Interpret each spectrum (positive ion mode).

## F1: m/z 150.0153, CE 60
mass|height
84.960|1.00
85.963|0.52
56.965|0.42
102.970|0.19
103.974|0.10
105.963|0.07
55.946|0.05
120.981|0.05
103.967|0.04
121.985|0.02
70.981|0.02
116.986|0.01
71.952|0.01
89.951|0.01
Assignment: Reads as inorganic or metal-containing ion. The spectrum may be mixed. Observed at 11.8 min.

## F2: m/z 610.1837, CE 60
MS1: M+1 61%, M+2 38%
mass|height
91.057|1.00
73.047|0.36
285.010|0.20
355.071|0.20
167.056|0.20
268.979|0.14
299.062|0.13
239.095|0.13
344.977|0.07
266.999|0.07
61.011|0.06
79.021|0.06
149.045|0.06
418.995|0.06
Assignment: Reads as siloxane background ion. Observed at 11.7 min.

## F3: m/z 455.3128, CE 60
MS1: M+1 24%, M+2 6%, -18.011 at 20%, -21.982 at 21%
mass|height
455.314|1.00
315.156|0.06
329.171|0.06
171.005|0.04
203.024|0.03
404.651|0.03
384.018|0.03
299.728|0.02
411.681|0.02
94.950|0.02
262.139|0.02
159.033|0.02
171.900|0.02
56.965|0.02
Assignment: The ion is C27H44NaO4+. A better scan would help confirm this. Observed at 11.3 min.

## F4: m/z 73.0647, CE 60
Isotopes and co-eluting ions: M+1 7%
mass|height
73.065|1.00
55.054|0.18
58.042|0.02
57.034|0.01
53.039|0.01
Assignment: Mass differences fit H2O to 55.054. Ion C4H9O+, likely [M+H]+ of C4H8O; structure open. Likely class: Organooxygen compounds. Observed at 11.7 min.
Chance of each structure for C4H8O [M+H]+: Butanone, CCC(C)=O: 0.33; 2-methylpropanal, CC(C)C=O: 0.11; something else: 0.56

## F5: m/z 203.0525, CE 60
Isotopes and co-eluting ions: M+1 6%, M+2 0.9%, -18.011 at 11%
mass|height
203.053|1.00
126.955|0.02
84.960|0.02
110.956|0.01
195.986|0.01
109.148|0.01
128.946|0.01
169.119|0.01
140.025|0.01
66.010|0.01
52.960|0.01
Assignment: Reads as inorganic or metal-containing ion. A better scan would help confirm this. Observed at 11.7 min.

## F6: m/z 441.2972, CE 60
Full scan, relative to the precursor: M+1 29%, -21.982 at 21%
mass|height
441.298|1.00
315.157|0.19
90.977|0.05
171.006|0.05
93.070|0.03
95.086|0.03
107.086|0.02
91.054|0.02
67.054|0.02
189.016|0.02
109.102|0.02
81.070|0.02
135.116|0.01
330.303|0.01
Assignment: Ion formula probably C26H42NaO4+. A better scan would help confirm this. Observed at 11.3 min.

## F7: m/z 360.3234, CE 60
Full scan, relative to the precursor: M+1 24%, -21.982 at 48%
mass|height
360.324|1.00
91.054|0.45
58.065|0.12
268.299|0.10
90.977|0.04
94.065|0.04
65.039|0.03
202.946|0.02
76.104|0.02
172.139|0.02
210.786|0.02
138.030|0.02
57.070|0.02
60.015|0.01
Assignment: Tentatively the lipid FA 22:1 amide (C22H43NO, [M+Na]+). Another ion of the same compound would help confirm this. Observed at 11.3 min.

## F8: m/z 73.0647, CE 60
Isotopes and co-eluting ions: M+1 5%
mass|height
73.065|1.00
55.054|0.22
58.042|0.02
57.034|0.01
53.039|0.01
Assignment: Mass differences fit H2O to 55.054. Peaks explained: 57.034 C3H5O+, 55.054 C4H7+. Ion C4H9O+, likely [M+H]+ of C4H8O; structure open. Observed at 11.4 min.
Chance of each structure for C4H8O [M+H]+: Butanone, CCC(C)=O: 0.33; 2-methylpropanal, CC(C)C=O: 0.11; something else: 0.56

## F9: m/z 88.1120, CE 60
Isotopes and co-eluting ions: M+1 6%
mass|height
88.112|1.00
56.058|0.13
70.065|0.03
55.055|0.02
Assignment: Ion formula probably C5H14N+. Observed at 11.8 min.

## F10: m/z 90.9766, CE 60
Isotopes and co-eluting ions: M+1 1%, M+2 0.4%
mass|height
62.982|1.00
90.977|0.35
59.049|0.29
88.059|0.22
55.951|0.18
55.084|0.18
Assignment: Reads as inorganic or metal-containing ion. A better scan would help confirm this. Observed at 11.3 min.

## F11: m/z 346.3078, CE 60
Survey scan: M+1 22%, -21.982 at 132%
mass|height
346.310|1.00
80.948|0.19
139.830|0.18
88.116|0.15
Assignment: The ion is C21H41NNaO+. Another ion of the same compound would help confirm this. Observed at 11.2 min.

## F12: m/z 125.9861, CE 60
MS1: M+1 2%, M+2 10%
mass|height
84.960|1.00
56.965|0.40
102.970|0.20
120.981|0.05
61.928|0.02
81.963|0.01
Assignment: Probably not a sample metabolite as such: calcium adduct ion, CaC3H4NO2+. Observed at 11.6 min.

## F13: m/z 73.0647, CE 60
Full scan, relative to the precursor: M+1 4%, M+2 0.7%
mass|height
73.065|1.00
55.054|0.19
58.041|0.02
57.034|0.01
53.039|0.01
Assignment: Mass differences fit H2O to 55.054. Ion C4H9O+, likely [M+H]+ of C4H8O; structure open. Likely class: Organooxygen compounds. Observed at 11.6 min.
Chance of each structure for C4H8O [M+H]+: Butanone, CCC(C)=O: 0.33; 2-methylpropanal, CC(C)C=O: 0.11; something else: 0.56

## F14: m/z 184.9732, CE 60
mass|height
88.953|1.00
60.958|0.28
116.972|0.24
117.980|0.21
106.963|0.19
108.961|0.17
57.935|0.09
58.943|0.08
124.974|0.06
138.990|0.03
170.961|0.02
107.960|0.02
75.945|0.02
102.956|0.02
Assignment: Reads as inorganic or metal-containing ion. The spectrum may be mixed. Observed at 11.7 min.

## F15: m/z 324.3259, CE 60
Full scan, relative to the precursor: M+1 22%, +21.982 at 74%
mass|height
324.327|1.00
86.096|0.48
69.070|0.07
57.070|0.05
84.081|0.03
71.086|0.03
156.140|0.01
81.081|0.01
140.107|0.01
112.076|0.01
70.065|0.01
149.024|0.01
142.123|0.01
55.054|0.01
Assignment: Tentatively 1-piperidin-1-ylhexadecan-1-one, CCCCCCCCCCCCCCCC(=O)N1CCCCC1 or a related isomer (C21H41NO, [M+H]+). Likely class: Piperidines. Observed at 11.2 min.
Chance of each structure for C21H41NO [M+H]+: 1-piperidin-1-ylhexadecan-1-one, CCCCCCCCCCCCCCCC(=O)N1CCCCC1: 0.65; something else: 0.35

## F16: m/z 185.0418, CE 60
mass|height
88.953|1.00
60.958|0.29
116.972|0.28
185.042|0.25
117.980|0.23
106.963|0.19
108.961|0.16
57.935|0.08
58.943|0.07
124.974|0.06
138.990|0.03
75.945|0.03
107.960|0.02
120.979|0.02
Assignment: Reads as inorganic or metal-containing ion. The spectrum may be mixed. Observed at 11.8 min.

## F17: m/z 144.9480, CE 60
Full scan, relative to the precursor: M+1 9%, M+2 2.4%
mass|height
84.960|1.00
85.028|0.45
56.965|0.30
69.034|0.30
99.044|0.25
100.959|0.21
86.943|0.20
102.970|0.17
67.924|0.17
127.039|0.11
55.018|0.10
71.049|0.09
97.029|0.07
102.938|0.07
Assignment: Reads as inorganic or metal-containing ion. Observed at 11.4 min.

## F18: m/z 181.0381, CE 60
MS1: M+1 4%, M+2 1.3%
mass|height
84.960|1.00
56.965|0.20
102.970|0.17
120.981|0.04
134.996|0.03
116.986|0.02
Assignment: Reads as inorganic or metal-containing ion. Observed at 11.7 min.

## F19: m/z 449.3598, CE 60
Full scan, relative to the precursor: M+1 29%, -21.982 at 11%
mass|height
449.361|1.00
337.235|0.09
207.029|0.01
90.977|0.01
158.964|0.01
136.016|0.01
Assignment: Ion C26H50NaO4+, likely [M+Na]+ of C26H50O4; structure open. Observed at 11.5 min.

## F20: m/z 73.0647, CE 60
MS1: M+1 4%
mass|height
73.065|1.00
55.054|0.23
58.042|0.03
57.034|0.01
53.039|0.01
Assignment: Mass differences fit H2O to 55.054. Ion C4H9O+, likely [M+H]+ of C4H8O; structure open. Likely class: Organooxygen compounds. Observed at 11.3 min.
Chance of each structure for C4H8O [M+H]+: Butanone, CCC(C)=O: 0.33; 2-methylpropanal, CC(C)C=O: 0.11; something else: 0.56

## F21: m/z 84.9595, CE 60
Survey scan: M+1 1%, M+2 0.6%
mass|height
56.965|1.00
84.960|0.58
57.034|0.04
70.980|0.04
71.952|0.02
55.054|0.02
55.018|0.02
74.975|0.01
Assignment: Reads as inorganic or metal-containing ion. Observed at 11.5 min.

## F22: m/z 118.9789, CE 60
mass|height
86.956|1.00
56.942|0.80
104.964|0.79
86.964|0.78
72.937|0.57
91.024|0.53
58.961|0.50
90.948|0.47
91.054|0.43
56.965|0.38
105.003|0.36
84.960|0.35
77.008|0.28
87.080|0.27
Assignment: Reads as inorganic or metal-containing ion. The spectrum may be mixed. Observed at 11.2 min.

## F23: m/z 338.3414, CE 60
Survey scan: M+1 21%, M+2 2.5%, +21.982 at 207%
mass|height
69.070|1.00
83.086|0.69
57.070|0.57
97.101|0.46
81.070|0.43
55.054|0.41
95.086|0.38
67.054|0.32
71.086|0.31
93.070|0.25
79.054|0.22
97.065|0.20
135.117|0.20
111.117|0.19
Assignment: Ion C22H44NO+, likely [M+H]+ of C22H43NO; structure open. Likely class: Fatty Acyls. Observed at 11.3 min.

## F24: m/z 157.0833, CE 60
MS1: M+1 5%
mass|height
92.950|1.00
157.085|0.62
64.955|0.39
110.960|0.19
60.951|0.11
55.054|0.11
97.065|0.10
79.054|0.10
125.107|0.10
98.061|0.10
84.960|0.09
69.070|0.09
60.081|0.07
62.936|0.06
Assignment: Formula: undetermined. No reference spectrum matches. Observed at 11.8 min.

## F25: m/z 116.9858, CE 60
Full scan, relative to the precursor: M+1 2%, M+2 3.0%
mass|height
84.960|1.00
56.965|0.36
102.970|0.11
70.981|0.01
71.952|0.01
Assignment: Reads as inorganic or metal-containing ion. Observed at 11.7 min.

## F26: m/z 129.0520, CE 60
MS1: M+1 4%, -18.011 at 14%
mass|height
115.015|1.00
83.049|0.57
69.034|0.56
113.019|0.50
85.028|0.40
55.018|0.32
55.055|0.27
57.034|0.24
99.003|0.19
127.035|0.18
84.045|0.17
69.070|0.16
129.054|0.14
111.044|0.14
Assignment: Ion formula probably C4H10NaO3+. Observed at 11.5 min.

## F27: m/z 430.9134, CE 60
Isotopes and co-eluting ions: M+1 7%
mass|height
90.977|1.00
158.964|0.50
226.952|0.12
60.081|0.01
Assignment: Probably not a sample metabolite as such: salt cluster ion, C6H6O12Na7+. Observed at 11.7 min.

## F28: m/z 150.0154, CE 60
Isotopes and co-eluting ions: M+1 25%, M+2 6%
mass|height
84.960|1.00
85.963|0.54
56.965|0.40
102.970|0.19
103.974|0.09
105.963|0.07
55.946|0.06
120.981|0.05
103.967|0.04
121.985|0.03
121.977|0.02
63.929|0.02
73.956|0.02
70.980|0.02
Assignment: Reads as inorganic or metal-containing ion. Observed at 11.4 min.

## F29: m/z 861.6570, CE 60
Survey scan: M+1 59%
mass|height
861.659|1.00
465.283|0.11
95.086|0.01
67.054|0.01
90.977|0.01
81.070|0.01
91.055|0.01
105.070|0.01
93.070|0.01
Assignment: By mass alone: 95.086 C7H11+, 81.070 C6H9+, 67.054 C5H7+. Formula: undetermined. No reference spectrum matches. Observed at 11.8 min.

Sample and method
Species: Cormus domestica
MS platform: Thermo Q Exactive Orbitrap
This injection: method: positive mode, data-dependent top5 MS2; material: fruit; extract: ethanol:water 4:1; time: T1 (harvest ripening stage 1); chromatography: Reversed phase; ACQUITY UPLC BEH C18 (100 x 2.1mm,1.7um)
Title: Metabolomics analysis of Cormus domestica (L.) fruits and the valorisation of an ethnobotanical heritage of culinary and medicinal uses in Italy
